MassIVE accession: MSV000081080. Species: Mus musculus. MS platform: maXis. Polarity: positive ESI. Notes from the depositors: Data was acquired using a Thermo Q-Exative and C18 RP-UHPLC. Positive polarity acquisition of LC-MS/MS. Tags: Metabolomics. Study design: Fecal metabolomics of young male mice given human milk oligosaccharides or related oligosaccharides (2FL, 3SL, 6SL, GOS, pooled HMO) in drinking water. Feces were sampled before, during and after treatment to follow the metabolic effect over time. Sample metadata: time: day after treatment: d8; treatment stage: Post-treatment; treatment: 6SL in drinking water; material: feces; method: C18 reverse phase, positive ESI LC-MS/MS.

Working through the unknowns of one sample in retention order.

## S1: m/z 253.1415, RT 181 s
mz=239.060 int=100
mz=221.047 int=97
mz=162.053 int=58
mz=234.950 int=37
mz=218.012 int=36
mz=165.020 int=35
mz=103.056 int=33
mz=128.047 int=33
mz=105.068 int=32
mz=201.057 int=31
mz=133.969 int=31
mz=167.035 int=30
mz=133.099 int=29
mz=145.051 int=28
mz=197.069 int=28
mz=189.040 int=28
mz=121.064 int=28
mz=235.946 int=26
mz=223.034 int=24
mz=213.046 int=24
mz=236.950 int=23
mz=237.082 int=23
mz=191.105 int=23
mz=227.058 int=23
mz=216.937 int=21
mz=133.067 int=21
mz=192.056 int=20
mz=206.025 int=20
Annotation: Not annotated.

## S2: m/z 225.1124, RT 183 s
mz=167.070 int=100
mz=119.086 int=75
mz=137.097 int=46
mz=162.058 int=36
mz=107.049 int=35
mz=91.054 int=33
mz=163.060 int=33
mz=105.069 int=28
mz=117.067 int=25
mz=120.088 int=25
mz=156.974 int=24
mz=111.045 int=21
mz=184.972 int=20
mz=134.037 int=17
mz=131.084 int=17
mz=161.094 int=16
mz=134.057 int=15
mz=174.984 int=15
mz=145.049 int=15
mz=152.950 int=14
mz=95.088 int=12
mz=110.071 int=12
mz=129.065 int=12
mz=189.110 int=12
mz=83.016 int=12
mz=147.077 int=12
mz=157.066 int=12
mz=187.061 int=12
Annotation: Ion formula C12H17O4+; adduct and structure open. Much of the strong signal is not assigned to this ion.

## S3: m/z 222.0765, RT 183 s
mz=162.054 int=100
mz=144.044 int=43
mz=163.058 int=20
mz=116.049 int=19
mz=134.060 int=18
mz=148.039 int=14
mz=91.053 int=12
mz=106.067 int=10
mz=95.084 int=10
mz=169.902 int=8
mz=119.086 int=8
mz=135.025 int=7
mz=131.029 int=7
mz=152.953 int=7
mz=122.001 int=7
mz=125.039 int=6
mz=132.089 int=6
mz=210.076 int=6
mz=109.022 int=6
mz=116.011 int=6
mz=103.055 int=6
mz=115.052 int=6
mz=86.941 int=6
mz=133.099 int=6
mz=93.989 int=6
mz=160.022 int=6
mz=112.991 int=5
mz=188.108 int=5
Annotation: Best ion formula, uncertain: C11H12NO4+. (p = 0.85).
Fragment ions: 91.053 C7H7+; 116.049 C8H6N+; 119.086 C9H11+; 134.060 C8H8NO+; 144.044 C9H6NO+; 148.039 C8H6NO2+; 162.054 C9H8NO2+

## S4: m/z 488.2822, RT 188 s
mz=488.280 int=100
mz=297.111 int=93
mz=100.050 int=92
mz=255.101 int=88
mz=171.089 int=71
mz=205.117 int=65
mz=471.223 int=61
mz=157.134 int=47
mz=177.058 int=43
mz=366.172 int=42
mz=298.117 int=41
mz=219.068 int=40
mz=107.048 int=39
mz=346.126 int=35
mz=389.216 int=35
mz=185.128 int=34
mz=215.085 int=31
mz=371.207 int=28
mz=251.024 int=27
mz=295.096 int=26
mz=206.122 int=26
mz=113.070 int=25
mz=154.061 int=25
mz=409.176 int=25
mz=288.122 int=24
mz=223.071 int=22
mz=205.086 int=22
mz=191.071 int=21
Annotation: Low-mass fragments fit 157.134 C8H17N2O+, 113.070 C5H9N2O+, 100.050 C3H6N3O+.

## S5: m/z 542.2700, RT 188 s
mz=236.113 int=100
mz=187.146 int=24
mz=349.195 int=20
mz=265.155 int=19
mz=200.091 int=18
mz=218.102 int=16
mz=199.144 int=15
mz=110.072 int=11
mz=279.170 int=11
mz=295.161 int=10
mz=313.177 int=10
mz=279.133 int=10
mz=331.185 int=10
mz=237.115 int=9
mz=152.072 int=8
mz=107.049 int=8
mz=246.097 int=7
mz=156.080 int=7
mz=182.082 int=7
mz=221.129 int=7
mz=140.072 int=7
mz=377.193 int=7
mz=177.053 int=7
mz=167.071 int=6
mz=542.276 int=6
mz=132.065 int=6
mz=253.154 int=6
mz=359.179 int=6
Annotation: Ion C25H40N3O10+, likely [M+H]+ of C25H39N3O10; structure open. (p = 0.88).
Chance of each structure for C25H39N3O10 [M+H]+: CC(C)CC(NC(=O)C(NCC(=O)C(O)C(O)C(O)CO)C(C)O)C(=O)NC(Cc1ccccc1)C(=O)O (in silico), p=0.15; CCC(C)C(NC(=O)C(NCC(=O)C(O)C(O)C(O)CO)C(C)O)C(=O)NC(Cc1ccccc1)C(=O)O (in silico), p=0.03; none of these, p=0.82
Fragment ions: 107.049 C7H7O+; 110.072 C5H8N3+; 132.065 C5H10NO3+; 156.080 C11H10N+; 167.071 C9H11O3+; 182.082 C9H12NO3+; 199.144 C10H19N2O2+; 200.091 C9H14NO4+; 218.102 C9H16NO5+; 221.129 C12H17N2O2+; 236.113 C9H18NO6+; 246.097 C10H16NO6+; 253.154 C13H21N2O3+; 265.155 C14H21N2O3+; 279.133 C14H19N2O4+; 279.170 C15H23N2O3+; 313.177 C15H25N2O5+; 331.185 C15H27N2O6+; 349.195 C15H29N2O7+; 542.276 C25H40N3O10+ precursor

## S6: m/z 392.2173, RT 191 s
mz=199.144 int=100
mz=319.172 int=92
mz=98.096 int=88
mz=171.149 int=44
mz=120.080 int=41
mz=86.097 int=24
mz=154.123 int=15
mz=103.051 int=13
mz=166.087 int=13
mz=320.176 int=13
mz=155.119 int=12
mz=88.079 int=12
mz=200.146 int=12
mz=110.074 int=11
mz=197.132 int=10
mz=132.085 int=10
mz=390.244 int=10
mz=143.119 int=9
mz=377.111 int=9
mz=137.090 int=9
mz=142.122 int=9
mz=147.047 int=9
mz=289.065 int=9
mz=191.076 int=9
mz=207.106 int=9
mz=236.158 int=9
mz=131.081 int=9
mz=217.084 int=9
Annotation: Best ion formula, uncertain: C20H30N3O5+. This scan alone may not settle the call. (p = 0.78).
Fragment ions: 86.097 C5H12N+; 98.096 C6H12N+; 120.080 C8H10N+; 131.081 C5H11N2O2+; 142.122 C8H16NO+; 154.123 C9H16NO+; 171.149 C9H19N2O+; 197.132 C15H17+; 199.144 C10H19N2O2+

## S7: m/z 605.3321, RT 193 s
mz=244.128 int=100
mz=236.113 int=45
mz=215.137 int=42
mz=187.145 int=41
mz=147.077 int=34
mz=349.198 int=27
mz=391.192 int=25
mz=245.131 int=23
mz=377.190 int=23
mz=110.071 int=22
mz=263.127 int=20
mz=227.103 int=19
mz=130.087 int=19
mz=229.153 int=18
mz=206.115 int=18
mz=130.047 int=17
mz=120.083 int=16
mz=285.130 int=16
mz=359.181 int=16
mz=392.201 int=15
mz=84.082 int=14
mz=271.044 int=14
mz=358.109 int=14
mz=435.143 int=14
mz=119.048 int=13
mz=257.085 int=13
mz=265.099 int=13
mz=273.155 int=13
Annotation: Ion C29H45N6O8+, likely [M+H]+ of C29H44N6O8; structure open. This scan alone may not settle the call. (p = 0.81).
Fragment ions: 84.082 C5H10N+; 110.071 C5H8N3+; 147.077 C5H11N2O3+; 187.145 C9H19N2O2+; 263.127 C15H19O4+; 273.155 C11H21N4O4+; 391.192 C14H27N6O7+

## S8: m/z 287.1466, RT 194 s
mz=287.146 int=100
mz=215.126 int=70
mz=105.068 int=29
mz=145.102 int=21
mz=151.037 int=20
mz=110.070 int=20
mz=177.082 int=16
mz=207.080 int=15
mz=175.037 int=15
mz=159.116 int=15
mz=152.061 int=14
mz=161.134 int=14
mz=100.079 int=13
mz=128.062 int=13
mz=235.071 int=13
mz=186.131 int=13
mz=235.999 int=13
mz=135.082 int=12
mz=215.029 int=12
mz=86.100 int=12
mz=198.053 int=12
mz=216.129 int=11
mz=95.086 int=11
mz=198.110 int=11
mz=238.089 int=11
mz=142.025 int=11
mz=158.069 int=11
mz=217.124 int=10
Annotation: Ion formula C12H24NaO6+; adduct and structure open. This scan alone may not settle the call.

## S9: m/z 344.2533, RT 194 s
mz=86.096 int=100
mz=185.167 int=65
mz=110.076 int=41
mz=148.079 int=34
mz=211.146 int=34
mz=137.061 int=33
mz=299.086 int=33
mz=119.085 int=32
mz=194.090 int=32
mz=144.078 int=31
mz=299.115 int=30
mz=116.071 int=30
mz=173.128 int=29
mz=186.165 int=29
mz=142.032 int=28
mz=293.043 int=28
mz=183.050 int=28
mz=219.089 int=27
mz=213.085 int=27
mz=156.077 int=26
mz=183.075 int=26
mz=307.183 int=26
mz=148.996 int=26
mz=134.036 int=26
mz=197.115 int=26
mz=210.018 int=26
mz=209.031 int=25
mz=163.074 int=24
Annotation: Ion formula C17H34N3O4+; adduct and structure open. This scan alone may not settle the call.

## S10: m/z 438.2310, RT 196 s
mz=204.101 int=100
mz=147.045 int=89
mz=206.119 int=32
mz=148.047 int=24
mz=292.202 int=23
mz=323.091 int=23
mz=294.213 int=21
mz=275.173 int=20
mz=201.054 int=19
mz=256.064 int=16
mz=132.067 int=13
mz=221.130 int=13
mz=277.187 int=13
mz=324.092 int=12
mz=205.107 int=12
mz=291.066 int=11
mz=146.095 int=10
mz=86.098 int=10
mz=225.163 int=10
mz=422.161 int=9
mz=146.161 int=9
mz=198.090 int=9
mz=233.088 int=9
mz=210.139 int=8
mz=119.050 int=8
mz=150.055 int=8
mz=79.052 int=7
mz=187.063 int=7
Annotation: Unassigned.

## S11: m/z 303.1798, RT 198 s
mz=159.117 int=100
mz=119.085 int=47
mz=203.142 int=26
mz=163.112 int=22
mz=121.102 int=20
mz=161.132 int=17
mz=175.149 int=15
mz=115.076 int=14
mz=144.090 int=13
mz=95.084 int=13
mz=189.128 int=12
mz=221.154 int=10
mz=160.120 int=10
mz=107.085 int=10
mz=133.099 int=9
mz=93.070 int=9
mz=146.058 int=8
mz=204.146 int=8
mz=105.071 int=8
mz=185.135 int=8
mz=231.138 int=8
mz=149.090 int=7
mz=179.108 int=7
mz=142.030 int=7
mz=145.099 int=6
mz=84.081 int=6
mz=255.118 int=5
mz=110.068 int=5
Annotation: Best ion formula, uncertain: C15H27O6+. (p = 0.75).
Fragment ions: 93.070 C7H9+; 107.085 C8H11+; 115.076 C6H11O2+; 119.085 C9H11+; 121.102 C9H13+; 159.117 C12H15+; 161.132 C12H17+; 163.112 C11H15O+; 175.149 C13H19+; 189.128 C13H17O+; 203.142 C14H19O+; 221.154 C14H21O2+; 231.138 C15H19O2+

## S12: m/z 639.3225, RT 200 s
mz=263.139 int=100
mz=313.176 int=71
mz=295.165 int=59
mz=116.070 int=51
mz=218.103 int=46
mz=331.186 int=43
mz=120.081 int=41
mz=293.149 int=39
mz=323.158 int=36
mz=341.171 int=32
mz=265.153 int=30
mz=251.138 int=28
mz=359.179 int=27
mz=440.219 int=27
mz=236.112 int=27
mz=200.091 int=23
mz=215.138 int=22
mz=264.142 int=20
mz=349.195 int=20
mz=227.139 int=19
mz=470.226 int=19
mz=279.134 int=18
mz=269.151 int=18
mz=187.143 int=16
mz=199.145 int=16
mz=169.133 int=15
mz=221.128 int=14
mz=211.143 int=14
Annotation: Best ion formula, uncertain: C30H47N4O11+. (p = 0.64).
Chance of each structure for C30H46N4O11 [M+H]+: CC(C)CC(NC(=O)C(NCC(=O)C(O)C(O)C(O)CO)C(C)O)C(=O)NC(Cc1ccccc1)C(=O)N1CCCC1C(=O)O (in silico), p=0.14; none of these, p=0.86
Fragment ions: 116.070 C5H10NO2+; 120.081 C8H10N+; 169.133 C9H17N2O+; 187.143 C9H19N2O2+; 199.145 C10H19N2O2+; 200.091 C9H14NO4+; 211.143 C11H19N2O2+; 215.138 C10H19N2O3+; 218.103 C9H16NO5+; 221.128 C12H17N2O2+; 227.139 C11H19N2O3+; 236.112 C9H18NO6+; 251.138 C13H19N2O3+; 263.139 C14H19N2O3+; 269.151 C13H21N2O4+; 279.134 C14H19N2O4+; 293.149 C15H21N2O4+; 295.165 C15H23N2O4+; 313.176 C15H25N2O5+; 331.186 C15H27N2O6+; 341.171 C16H25N2O6+; 440.219 C26H32O6+•

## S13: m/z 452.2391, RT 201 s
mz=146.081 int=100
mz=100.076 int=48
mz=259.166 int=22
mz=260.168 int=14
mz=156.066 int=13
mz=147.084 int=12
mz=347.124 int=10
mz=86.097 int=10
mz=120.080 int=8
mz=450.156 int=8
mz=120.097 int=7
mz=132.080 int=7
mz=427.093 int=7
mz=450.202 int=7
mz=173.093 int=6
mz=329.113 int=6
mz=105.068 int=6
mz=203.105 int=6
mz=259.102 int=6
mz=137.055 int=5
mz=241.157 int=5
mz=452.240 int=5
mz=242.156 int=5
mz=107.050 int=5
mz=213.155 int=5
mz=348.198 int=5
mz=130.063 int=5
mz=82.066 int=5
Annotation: Best ion formula, uncertain: C22H34N3O7+. This scan alone may not settle the call. (p = 0.84).
Fragment ions: 82.066 C5H8N+; 86.097 C5H12N+; 100.076 C5H10NO+; 107.050 C7H7O+; 120.080 C8H10N+; 132.080 C9H10N+; 137.055 C3H9N2O4+; 146.081 C6H12NO3+; 156.066 C7H10NO3+; 259.166 C12H23N2O4+; 452.240 C22H34N3O7+ precursor

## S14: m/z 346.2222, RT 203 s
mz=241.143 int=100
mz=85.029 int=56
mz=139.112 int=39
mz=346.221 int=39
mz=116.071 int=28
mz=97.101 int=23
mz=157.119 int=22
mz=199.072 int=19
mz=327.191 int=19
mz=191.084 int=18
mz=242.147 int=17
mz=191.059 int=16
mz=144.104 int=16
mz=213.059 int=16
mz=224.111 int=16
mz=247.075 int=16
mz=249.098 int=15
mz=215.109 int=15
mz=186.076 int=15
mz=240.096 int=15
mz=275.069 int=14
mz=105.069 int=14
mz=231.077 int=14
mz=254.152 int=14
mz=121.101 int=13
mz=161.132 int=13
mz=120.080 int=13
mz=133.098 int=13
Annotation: Best ion formula, uncertain: C17H32NO6+. The call may need more than this one scan. Much of the strong signal is not assigned to this ion.

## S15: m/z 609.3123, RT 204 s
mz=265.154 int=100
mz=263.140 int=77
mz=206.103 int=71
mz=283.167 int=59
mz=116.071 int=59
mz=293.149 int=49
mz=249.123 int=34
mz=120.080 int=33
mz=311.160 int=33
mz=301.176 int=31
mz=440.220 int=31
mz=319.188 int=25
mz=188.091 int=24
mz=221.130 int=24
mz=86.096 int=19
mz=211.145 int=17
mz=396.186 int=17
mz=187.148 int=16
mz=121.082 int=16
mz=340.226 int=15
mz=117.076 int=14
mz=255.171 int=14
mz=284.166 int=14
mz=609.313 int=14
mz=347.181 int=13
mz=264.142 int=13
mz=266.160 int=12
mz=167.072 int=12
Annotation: Ion C29H45N4O10+, likely [M+H]+ of C29H44N4O10; structure open. (p = 0.88).
Fragment ions: 86.096 C5H12N+; 116.071 C5H10NO2+; 120.080 C8H10N+; 167.072 C12H9N+•; 187.148 C14H19+; 188.091 C8H14NO4+; 206.103 C8H16NO5+; 211.145 C11H19N2O2+; 249.123 C13H17N2O3+; 255.171 C13H23N2O3+; 263.140 C14H19N2O3+; 265.154 C14H21N2O3+; 283.167 C14H23N2O4+; 284.166 C18H22NO2+; 293.149 C15H21N2O4+; 301.176 C14H25N2O5+; 311.160 C15H23N2O5+; 319.188 C14H27N2O6+; 340.226 C22H30NO2+; 347.181 C15H27N2O7+; 396.186 C16H30NO10+; 440.220 C26H32O6+•; 609.313 C29H45N4O10+ precursor

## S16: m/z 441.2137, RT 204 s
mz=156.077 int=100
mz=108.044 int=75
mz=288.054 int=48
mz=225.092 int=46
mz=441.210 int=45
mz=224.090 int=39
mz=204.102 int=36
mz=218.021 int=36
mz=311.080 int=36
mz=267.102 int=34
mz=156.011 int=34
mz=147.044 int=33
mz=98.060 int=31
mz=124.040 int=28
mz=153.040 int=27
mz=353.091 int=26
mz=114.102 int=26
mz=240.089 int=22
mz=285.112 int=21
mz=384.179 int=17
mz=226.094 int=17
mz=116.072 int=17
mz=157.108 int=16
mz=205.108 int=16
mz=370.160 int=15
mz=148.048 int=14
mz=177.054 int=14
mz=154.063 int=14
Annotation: Best ion formula, uncertain: C23H29N4O5+. (p = 0.66).
Fragment ions: 98.060 C5H8NO+; 108.044 C6H6NO+; 114.102 C5H12N3+; 124.040 C6H6NO2+; 147.044 C9H7O2+; 153.040 C5H5N4O2+; 154.063 C8H10O3+•; 156.077 C6H10N3O2+; 157.108 C6H13N4O+; 177.054 C10H9O3+; 204.102 C12H14NO2+; 240.089 C14H12N2O2+•; 267.102 C17H15O3+; 285.112 C17H17O4+; 311.080 C17H13NO5+•; 384.179 C22H26NO5+; 441.210 C23H29N4O5+ precursor

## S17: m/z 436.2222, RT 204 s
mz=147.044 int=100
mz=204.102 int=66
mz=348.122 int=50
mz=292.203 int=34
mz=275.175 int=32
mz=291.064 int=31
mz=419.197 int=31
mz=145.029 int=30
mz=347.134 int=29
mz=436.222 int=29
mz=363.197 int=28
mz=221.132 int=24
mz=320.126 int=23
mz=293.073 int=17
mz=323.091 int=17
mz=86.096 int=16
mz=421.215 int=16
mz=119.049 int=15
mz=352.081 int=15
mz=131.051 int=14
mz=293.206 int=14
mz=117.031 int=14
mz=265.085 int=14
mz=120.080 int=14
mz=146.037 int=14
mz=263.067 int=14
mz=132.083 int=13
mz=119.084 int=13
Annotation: Best ion formula, uncertain: C25H30N3O4+. (p = 0.71).
Fragment ions: 86.096 C5H12N+; 119.049 C8H7O+; 120.080 C8H10N+; 145.029 C9H5O2+; 146.037 C9H6O2+•; 147.044 C9H7O2+; 204.102 C12H14NO2+; 221.132 C17H17+; 263.067 C15H9N3O2+•; 265.085 C17H13O3+; 275.175 C16H23N2O2+; 291.064 C18H11O4+; 320.126 C20H18NO3+; 323.091 C17H13N3O4+•; 348.122 C21H18NO4+; 363.197 C24H27O3+; 419.197 C25H27N2O4+; 436.222 C25H30N3O4+ precursor

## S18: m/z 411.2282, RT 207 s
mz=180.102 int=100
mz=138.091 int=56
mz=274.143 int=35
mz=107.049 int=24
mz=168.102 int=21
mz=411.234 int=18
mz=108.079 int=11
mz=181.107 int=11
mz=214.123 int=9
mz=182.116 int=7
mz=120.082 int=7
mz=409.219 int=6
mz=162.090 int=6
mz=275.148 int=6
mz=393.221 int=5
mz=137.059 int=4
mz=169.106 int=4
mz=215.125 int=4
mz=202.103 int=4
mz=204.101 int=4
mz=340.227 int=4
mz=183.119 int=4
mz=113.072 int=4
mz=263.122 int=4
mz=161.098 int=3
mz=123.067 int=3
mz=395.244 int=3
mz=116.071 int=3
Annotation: Ion C24H31N2O4+, likely [M+H]+ of C24H30N2O4; structure open. This scan alone may not settle the call. (p = 0.79).
Fragment ions: 107.049 C7H7O+; 137.059 C8H9O2+; 138.091 C8H12NO+; 162.090 C10H12NO+; 168.102 C9H14NO2+; 180.102 C10H14NO2+; 214.123 C14H16NO+; 274.143 C16H20NO3+

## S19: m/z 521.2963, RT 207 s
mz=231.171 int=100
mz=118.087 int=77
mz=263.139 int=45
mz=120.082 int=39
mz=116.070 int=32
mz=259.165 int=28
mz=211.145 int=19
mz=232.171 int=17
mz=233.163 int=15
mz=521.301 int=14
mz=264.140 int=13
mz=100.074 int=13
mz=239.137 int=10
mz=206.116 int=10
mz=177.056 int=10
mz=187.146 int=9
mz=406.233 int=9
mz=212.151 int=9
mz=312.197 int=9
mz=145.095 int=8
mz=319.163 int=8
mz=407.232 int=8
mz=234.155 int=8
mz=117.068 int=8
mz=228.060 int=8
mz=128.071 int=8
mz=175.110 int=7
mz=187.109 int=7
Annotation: Best ion formula, uncertain: C26H41N4O7+. (p = 0.51).
Fragment ions: 116.070 C5H10NO2+; 118.087 C5H12NO2+; 128.071 C6H10NO2+; 177.056 C13H7N+•; 228.060 C8H10N3O5+; 231.171 C11H23N2O3+; 233.163 C14H21N2O+; 259.165 C12H23N2O4+; 263.139 C14H19N2O3+; 312.197 C20H26NO2+; 319.163 C17H23N2O4+; 406.233 C21H32N3O5+; 407.232 C25H31N2O3+; 521.301 C26H41N4O7+ precursor
